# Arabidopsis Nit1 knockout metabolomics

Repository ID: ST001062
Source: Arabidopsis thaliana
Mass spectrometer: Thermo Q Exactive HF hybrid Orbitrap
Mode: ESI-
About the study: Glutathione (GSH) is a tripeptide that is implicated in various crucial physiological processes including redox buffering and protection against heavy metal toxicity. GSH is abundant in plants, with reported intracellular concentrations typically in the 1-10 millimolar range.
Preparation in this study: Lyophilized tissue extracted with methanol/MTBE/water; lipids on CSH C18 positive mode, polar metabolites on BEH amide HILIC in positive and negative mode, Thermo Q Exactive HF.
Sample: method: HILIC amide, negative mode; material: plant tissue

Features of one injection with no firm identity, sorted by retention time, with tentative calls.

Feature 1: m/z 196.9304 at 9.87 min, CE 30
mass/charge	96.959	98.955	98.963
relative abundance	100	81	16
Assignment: Reads as inorganic or metal-containing ion. Estimated probability 0.80. The spectrum may be mixed.

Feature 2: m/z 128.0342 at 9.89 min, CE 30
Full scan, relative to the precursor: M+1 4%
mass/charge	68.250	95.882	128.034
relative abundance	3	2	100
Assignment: The ion is C5H6NO3-. This scan alone may not settle the call.

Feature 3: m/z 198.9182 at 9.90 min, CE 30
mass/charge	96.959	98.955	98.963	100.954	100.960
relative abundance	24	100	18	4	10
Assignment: Reads as inorganic or metal-containing ion. Estimated probability 0.80.

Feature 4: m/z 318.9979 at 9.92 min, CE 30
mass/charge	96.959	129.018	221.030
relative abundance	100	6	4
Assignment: Likely formula C7H12O12S ([M-H]-, ion C7H11O12S-). Likely class: Organooxygen compounds. Estimated probability 0.81.
Ranked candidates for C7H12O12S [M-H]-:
0.09 O=C(O)C(O)C(O)C(O)C(OS(=O)(=O)O)C(O)C(=O)O (in silico)
0.06 O=C(O)C(O)C(O)C(OS(=O)(=O)O)C(O)C(O)C(=O)O (in silico)
0.85 something else
Peak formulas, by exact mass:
129.018 = C5H5O4-
96.959 = HO4S-

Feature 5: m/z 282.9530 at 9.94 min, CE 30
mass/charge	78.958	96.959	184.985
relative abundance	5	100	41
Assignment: Reads as inorganic or metal-containing ion. Estimated probability 0.80.

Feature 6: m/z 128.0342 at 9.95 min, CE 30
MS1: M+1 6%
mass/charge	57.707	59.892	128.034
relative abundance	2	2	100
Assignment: Ion formula probably C5H6NO3-. This scan alone may not settle the call.

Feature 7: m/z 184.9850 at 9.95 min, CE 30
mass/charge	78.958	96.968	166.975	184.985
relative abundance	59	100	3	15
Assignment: [M-H]- of C3H7O7P; best candidate, uncertain: 3-phosphoglyceric acid, O=C(O)C(O)COP(=O)(O)O. Estimated probability 0.59.
Ranked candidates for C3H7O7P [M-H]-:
0.59 3-phosphoglyceric acid, O=C(O)C(O)COP(=O)(O)O
0.22 2-phosphoglyceric acid, O=C(O)C(CO)OP(=O)(O)O
0.03 phosphono 2,3-dihydroxypropanoate, O=C(OP(=O)(O)O)C(O)CO
0.16 something else
Peak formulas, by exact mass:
184.985 = C3H6O7P- precursor
96.968 = H2O4P-
78.958 = O3P-

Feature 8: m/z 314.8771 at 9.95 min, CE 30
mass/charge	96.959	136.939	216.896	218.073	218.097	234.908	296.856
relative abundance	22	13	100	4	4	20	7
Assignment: Reads as inorganic or metal-containing ion. Estimated probability 0.80.

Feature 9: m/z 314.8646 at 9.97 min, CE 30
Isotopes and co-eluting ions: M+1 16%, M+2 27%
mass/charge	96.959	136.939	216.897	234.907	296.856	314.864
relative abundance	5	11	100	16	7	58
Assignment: Reads as inorganic or metal-containing ion. This scan alone may not settle the call. Estimated probability 0.78.

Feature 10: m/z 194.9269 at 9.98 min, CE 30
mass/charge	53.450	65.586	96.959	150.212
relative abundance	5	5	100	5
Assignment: Reads as inorganic or metal-containing ion. This scan alone may not settle the call. Estimated probability 0.78.

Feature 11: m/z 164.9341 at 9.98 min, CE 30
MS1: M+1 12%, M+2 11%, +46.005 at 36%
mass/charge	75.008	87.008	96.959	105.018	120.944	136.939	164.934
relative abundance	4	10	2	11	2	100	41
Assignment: Reads as inorganic or metal-containing ion. This scan alone may not settle the call. Estimated probability 0.77.

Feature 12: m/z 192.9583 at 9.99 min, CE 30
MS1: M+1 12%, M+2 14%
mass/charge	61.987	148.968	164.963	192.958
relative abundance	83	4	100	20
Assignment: Reads as inorganic or metal-containing ion. This scan alone may not settle the call. Estimated probability 0.78.

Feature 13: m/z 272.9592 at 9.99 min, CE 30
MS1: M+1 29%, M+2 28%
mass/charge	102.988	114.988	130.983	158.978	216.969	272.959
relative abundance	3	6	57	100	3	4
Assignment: Reads as inorganic or metal-containing ion. Estimated probability 0.80.

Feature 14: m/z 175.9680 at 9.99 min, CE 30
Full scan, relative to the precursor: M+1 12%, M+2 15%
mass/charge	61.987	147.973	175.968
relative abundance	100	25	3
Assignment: Reads as inorganic or metal-containing ion. Estimated probability 0.80.

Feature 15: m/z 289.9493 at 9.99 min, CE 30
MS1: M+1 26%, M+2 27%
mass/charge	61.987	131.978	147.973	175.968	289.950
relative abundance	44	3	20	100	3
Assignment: Reads as inorganic or metal-containing ion. Estimated probability 0.80.
